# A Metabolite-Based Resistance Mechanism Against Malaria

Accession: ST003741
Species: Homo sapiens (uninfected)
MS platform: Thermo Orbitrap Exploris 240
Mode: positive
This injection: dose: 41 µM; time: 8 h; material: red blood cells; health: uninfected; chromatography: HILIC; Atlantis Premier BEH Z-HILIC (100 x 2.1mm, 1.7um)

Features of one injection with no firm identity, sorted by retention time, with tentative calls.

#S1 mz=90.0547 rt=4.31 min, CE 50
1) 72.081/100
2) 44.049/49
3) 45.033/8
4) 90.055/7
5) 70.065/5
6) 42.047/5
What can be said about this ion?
C3H8NO2+; most likely C3H7NO2 as [M+H]+. No structure assigned. The spectrum may be mixed.

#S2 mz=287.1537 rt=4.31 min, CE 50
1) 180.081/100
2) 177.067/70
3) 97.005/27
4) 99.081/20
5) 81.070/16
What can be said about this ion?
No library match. No formula scored well. Small ions: 99.081 C6H11O+, 81.070 C6H9+. The spectrum may be mixed.

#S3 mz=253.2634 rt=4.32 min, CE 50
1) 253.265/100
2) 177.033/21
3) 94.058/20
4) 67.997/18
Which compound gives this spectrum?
Tentative composition C16H33N2+. A better scan would help confirm this.

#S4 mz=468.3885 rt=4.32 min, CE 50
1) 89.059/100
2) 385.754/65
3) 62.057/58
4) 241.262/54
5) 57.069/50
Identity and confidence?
Tentative composition C24H54NO7+.

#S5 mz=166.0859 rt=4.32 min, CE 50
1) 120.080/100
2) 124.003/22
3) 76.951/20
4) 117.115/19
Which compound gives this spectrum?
C9H12NO2+; most likely C9H11NO2 as [M+H]+. No structure assigned. (p = 0.84).
Ranked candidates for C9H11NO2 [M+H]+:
0.14 Phenylalanine, NC(Cc1ccccc1)C(=O)O
0.86 not listed
Peak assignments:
120.080 C8H10N+ (loss of CH2O2)

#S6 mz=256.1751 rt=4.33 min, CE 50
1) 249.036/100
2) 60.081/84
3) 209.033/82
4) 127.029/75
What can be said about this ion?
Tentative composition C10H26NO6+. This ion alone may not settle the call. Some main peaks are unassigned, so the spectrum may be mixed.

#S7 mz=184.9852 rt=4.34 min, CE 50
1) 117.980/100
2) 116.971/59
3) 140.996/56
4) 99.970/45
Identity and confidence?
Likely inorganic or metal-containing ion. (p = 0.65)

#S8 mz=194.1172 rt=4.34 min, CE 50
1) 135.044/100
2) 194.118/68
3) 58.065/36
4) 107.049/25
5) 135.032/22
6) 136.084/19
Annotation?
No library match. No formula scored well. Precursor loses C3H9N to 135.044. Small ions: 107.049 C7H7O+, 58.065 C3H8N+.

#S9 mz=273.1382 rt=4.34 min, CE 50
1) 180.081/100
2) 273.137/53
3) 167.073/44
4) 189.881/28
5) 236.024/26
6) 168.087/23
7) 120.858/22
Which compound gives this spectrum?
Composition C19H17N2+; not identified further. A better scan would help confirm this. (p = 0.97).
Ranked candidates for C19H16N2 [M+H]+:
0.07 9-(2-pyridin-2-ylethyl)carbazole, c1ccc(CCn2c3ccccc3c3ccccc32)nc1
0.05 9-(2-pyridin-4-ylethyl)carbazole, c1ccc2c(c1)c1ccccc1n2CCc1ccncc1
0.88 not listed
Peak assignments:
167.073 C12H9N+•
180.081 C13H10N+ (loss of C6H7N)
273.137 C19H17N2+ (precursor)

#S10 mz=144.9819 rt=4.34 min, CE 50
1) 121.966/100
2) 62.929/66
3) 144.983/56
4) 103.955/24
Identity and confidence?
Likely inorganic or metal-containing ion. A better scan would help confirm this. (p = 0.78)

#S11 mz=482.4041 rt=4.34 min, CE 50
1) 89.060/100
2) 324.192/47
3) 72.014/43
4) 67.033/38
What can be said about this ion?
Tentative composition C25H56NO7+. A better scan would help confirm this. Some main peaks are unassigned, so the spectrum may be mixed.

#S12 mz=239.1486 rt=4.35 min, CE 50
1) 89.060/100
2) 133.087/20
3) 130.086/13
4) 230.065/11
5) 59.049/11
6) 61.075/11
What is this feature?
[M+H]+ of C10H22O6; best candidate, uncertain: pentaethylene glycol, OCCOCCOCCOCCOCCO. (p = 0.57).
Ranked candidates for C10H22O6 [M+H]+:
0.57 pentaethylene glycol, OCCOCCOCCOCCOCCO
0.43 not listed
Peak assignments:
59.049 C3H7O+
89.060 C4H9O2+
133.087 C6H13O3+

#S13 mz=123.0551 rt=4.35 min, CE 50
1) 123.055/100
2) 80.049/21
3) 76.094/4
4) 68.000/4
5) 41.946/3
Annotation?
C6H7N2O+; most likely C6H6N2O as [M+H]+. No structure assigned. (p = 0.83).
Ranked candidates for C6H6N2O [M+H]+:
0.43 Nicotinamide, NC(=O)c1cccnc1
0.11 Isonicotinamide, NC(=O)c1ccncc1
0.09 4H-pyrrolo[1,2-e][1,2,5]oxadiazine, C1=NOc2cccn2C1
0.37 not listed
Peak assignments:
68.000 C2N2O+•
80.049 C5H6N+ (loss of HNCO)
123.055 C6H7N2O+ (precursor)

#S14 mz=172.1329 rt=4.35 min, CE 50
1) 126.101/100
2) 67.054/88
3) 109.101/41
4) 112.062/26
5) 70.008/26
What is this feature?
Composition C9H18NO2+; not identified further. Some main peaks are unassigned, so the spectrum may be mixed.

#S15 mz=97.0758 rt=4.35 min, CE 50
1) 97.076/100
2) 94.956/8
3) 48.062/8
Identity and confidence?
Composition C5H9N2+; not identified further. A better scan would help confirm this.

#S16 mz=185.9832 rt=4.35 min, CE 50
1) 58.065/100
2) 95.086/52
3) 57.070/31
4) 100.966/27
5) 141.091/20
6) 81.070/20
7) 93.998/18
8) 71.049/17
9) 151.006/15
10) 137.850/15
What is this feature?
Likely inorganic or metal-containing ion. A better scan would help confirm this. (p = 0.78) The spectrum may be mixed.
